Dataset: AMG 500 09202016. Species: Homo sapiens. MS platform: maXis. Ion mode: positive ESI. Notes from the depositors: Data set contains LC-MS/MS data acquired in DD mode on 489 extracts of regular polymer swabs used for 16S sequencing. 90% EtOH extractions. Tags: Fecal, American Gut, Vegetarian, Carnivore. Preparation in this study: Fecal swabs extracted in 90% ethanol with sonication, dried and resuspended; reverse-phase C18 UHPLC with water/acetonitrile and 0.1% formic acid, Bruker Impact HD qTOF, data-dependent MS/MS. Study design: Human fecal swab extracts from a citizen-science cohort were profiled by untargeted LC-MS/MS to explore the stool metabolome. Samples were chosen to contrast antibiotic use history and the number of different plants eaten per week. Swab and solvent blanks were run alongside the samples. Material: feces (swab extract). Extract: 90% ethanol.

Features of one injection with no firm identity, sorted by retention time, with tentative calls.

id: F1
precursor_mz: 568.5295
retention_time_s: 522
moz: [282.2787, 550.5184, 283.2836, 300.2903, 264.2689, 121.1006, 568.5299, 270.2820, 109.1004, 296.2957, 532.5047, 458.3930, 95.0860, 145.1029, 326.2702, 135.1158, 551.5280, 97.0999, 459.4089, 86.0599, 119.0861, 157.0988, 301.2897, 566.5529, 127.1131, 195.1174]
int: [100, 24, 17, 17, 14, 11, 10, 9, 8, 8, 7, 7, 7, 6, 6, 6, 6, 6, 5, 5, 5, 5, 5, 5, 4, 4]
ion: ["C18H36NO+", "C35H68NO3+ (loss of H2O)", null, "C18H38NO2+", "C18H34N+", "C9H13+", "C35H70NO4+ (precursor)", null, "C8H13+", "C19H38NO+", null, null, "C7H11+", null, "C19H36NO3+", null, null, null, null, "C4H8NO+", "C9H11+", null, "C22H37+", null, null, null]
-> Likely formula C35H69NO4 ([M+H]+, ion C35H70NO4+).

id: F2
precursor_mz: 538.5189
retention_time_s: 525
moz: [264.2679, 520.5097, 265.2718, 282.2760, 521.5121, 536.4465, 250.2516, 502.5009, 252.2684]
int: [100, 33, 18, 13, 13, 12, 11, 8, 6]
ion: ["C18H34N+", "C34H66NO2+ (loss of H2O)", null, null, null, null, null, null, "C17H34N+"]
-> Likely formula C34H67NO3 ([M+H]+, ion C34H68NO3+). A better scan would help confirm this.

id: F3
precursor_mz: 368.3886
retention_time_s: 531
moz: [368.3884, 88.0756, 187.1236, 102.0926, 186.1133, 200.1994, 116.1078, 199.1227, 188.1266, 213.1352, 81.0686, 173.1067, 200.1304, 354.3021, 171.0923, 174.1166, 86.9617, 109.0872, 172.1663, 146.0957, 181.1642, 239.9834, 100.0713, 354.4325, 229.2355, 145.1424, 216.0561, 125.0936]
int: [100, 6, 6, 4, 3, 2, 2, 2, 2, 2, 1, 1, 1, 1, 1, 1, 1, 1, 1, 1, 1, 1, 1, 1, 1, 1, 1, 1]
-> Ion formula probably C24H50NO+.

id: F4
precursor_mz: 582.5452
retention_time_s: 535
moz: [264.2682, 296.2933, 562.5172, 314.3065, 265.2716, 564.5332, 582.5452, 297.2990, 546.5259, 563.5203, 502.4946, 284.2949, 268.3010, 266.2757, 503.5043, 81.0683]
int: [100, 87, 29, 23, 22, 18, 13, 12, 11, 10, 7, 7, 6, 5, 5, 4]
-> [M+H]+ of Cer 36:1;O3, C36H71NO4.

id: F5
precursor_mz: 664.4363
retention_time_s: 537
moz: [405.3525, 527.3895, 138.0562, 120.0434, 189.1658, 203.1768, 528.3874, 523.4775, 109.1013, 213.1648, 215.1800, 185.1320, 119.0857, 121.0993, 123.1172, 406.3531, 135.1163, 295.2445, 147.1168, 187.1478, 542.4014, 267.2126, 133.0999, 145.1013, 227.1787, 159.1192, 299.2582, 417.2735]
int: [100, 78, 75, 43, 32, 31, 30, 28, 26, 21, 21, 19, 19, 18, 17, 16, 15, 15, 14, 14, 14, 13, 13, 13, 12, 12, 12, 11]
ion: ["C30H45+", "C37H51O2+", null, "C7H6NO+", null, null, null, null, "C8H13+", null, "C16H23+", "C14H17+", "C9H11+", null, "C9H15+", null, "C10H15+", null, "C11H15+", "C14H19+", "C37H52NO2+", null, null, "C11H13+", "C17H23+", null, "C18H35O3+", null]
-> Tentatively Zucchini factor B, CC1(COC(=O)c2ccccc2)CCC2(C)CCC3(C)C4=CCC5C(C)(CCC(OC(=O)c6ccc(N)cc6)C5(C)C)C4=CCC3(C)C2C1 or a related isomer (C44H57NO4, [M+H]+). A better scan would help confirm this.
Ranked candidates: Zucchini factor B, CC1(COC(=O)c2ccccc2)CCC2(C)CCC3(C)C4=CCC5C(C)(CCC(OC(=O)c6ccc(N)cc6)C5(C)C)C4=CCC3(C)C2C1 as [M+H]+ (32%); 7-Epizucchini factor A, CC1(COC(=O)c2ccccc2)CCC2(C)CCC3(C)C4=C(CCC3(C)C2C1)C1(C)CCC(OC(=O)c2ccc(N)cc2)C(C)(C)C1CC4O as [M+H-H2O]+ (3%); not listed (65%)

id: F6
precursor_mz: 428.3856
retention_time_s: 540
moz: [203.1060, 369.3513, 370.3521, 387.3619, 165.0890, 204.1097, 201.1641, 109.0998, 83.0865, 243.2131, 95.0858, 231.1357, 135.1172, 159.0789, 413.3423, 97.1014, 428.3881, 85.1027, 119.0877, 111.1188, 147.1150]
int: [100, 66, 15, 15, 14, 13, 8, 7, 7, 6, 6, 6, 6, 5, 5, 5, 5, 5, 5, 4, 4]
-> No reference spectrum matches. No formula scored well. By mass alone: 135.1172 C10H15+, 95.0858 C7H11+.

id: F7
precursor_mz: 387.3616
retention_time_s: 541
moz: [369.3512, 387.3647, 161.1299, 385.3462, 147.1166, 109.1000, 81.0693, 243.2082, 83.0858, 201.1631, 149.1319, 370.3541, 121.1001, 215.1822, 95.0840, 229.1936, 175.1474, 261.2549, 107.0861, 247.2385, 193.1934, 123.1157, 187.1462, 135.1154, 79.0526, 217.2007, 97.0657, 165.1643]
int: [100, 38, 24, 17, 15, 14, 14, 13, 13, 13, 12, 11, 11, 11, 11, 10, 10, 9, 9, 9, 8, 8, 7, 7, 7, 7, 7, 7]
ion: ["C27H45+ (loss of H2O)", "C27H47O+ (precursor)", null, null, "C11H15+", null, "C6H9+", null, "C6H11+", "C15H21+", "C11H17+", null, null, null, null, null, "C13H19+", null, "C8H11+", null, null, null, null, null, null, null, "C6H9O+", "C12H21+"]
-> Likely Cholesterol, CC(C)CCCC(C)C1CCC2C3CC=C4CC(O)CCC4(C)C3CCC12C or a close isomer (C27H46O, [M+H]+).
Ranked candidates for C27H46O [M+H]+: Cholesterol, CC(C)CCCC(C)C1CCC2C3CC=C4CC(O)CCC4(C)C3CCC12C (14%); CC(C)CCCC(C)CC1CCC2C1CCC1C2CC=C2CC(O)CCC21C (6%); CC(C)CCCC(C)C1CC2C3CC=C4CC(O)CCC4(C)C3CCC2(C)C1 (5%); CC(CCC(C)(C)C)C1CCC2C3CC=C4CC(O)CCC4(C)C3CCC12C (4%); CCCCCCC(C)C1CCC2C3CC=C4CC(O)CCC4(C)C3CCC12C (4%); not listed (67%)

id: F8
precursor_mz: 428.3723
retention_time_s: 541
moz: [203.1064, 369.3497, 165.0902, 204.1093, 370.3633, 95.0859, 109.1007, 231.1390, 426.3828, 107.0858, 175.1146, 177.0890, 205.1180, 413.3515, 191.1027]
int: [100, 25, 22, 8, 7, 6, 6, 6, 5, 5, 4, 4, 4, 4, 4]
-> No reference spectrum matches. Formula candidates: C25H50NO4+ 0.45. By mass alone: 109.1007 C8H13+, 95.0859 C7H11+.

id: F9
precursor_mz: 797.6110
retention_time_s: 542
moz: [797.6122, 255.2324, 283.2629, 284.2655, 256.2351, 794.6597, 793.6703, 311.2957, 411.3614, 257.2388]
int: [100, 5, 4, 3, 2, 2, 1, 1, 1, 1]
ion: ["C44H86NaO10+ (precursor)", "C16H31O2+", "C18H35O2+", null, null, null, null, "C20H39O2+", null, null]
-> Tentatively CCCCCCCCCCCCCCCCCC(=O)OCCOCCOCCOCCOCCOCCOCCOC(=O)CCCCCCCCCCC or a related isomer (C44H86O10, [M+Na]+). Class: Glycerolipids. Another ion of the same compound would help confirm this.

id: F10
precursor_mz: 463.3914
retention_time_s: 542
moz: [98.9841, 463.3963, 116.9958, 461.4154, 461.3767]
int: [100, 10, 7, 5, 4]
ion: ["H4O4P+", "C26H56O4P+ (precursor)", null, null, null]
-> Ion formula probably C26H56O4P+.

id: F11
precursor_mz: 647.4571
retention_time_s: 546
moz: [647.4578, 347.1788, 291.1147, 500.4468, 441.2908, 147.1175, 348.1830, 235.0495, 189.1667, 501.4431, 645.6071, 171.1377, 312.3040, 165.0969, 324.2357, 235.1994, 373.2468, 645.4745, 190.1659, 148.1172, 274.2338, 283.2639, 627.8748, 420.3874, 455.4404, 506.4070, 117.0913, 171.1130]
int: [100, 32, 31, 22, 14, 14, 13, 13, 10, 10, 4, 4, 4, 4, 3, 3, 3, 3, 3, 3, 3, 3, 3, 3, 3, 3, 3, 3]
ion: ["C42H64O3P+ (precursor)", "C27H23+", "C16H20O3P+", null, null, "C11H15+", null, null, null, null, null, null, null, null, null, null, null, null, null, null, null, null, null, null, null, null, null, null]
-> Ion formula probably C42H64O3P+.
Ranked candidates for C42H63O3P [M+H]+: Irgafos 168, CC(C)(C)c1ccc(OP(Oc2ccc(C(C)(C)C)cc2C(C)(C)C)Oc2ccc(C(C)(C)C)cc2C(C)(C)C)c(C(C)(C)C)c1 (22%); not listed (78%)

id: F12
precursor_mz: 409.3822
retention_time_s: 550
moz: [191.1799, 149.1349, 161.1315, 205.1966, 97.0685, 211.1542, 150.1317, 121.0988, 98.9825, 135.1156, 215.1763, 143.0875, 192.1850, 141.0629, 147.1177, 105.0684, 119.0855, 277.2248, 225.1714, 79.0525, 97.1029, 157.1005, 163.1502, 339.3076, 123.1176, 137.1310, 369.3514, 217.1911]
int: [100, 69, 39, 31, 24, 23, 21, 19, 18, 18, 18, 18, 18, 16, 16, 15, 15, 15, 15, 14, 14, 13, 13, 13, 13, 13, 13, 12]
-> Ion formula probably C30H49+. Some main peaks are unassigned, so the spectrum may be mixed.

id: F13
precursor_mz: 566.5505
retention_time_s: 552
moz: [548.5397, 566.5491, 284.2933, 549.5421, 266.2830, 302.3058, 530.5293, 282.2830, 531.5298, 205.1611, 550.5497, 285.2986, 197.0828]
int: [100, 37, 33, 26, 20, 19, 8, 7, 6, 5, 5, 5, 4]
ion: ["C36H70NO2+ (loss of H2O)", "C36H72NO3+ (precursor)", null, null, null, "C18H40NO2+", "C36H68NO+ (loss of 2 H2O)", null, null, null, null, null, null]
-> Likely formula C36H71NO3 ([M+H]+, ion C36H72NO3+). A better scan would help confirm this.

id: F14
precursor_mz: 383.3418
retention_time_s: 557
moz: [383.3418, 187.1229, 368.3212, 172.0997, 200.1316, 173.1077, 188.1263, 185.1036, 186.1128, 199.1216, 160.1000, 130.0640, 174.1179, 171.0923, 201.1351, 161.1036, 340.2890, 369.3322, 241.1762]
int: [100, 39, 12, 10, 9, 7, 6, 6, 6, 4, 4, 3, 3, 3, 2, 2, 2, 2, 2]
ion: ["C26H43N2+ (precursor)", "C12H15N2+", null, "C11H12N2+•", "C13H16N2+•", "C11H13N2+", null, null, null, null, null, null, null, "C11H11N2+", null, null, null, null, null]
-> Ion formula probably C26H43N2+.

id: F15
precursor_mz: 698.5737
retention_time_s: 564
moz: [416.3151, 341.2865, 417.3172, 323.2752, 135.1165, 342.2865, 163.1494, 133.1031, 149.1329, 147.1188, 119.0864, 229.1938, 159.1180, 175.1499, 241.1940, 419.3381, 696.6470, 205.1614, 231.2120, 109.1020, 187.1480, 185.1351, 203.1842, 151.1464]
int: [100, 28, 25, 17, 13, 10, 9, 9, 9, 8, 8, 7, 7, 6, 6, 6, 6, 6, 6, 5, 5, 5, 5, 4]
ion: ["C26H42NO3+", null, null, null, "C10H15+", null, null, null, "C11H17+", null, "C9H11+", null, null, null, "C18H25+", null, null, null, null, "C8H13+", "C14H19+", null, null, null]
-> Ion formula probably C44H76NO5+. A better scan would help confirm this.
Ranked candidates for C44H75NO5 [M+H]+: CCCCCCCCC=CCCCCCCCC(=O)OC1CCC2(C)C(CCC3C2CCC2(C)C(C(C)CCC(=O)NCC(=O)O)CCC32)C1 (25%); not listed (75%)

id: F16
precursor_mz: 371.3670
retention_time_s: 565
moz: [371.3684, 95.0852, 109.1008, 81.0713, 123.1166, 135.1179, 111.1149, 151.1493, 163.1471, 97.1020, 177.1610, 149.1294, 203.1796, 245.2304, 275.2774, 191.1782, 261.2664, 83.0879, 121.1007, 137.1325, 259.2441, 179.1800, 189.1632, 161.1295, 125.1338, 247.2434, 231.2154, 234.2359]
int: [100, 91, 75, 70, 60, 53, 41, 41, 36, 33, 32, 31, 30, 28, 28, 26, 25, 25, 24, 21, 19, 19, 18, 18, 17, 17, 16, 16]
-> Composition C27H47+; not identified further. A better scan would help confirm this.

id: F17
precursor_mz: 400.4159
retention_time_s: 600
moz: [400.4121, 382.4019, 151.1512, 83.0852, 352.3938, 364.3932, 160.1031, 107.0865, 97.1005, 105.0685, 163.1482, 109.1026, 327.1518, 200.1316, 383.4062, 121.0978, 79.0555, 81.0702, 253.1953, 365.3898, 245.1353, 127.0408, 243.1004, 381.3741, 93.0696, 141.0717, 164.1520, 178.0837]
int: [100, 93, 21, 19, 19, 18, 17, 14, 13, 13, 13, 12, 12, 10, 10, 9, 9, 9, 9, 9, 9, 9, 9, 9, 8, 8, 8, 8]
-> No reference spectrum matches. No formula scored well. By mass alone: 163.1482 C12H19+, 97.1005 C7H13+, 93.0696 C7H9+, 83.0852 C6H11+, 81.0702 C6H9+.

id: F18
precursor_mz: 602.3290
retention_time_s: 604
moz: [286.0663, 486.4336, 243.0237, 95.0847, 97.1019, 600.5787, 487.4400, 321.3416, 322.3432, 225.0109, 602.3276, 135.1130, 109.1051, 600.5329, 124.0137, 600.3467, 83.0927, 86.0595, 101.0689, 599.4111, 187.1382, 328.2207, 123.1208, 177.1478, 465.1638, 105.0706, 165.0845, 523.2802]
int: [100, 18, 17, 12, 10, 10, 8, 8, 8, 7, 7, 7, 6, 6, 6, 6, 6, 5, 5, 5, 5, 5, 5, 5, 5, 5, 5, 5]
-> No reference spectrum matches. No formula scored well. By mass alone: 135.1130 C5H15N2O2+, 86.0595 C4H8NO+.

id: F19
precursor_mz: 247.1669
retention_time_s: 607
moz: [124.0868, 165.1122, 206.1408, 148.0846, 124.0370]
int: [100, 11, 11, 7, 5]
ion: ["C6H10N3+", null, "C10H16N5+ (loss of C2H3N)", null, null]
-> Composition C12H19N6+; not identified further. A better scan would help confirm this.
